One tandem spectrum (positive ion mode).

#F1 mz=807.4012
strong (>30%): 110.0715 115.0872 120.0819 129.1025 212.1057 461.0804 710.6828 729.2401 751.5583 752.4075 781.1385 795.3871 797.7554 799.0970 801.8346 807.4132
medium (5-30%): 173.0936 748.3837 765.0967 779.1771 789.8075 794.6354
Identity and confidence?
Small ions: 129.1025 C6H13N2O+, 115.0872 C5H11N2O+, 110.0715 C5H8N3+. Often a marker: 110.0715 (histidine immonium); isomers are possible. No confident formula. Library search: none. The spectrum may be mixed. Observed at 9.6 min. CE 15.

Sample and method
Instrument: Waters SYNAPT G2-S
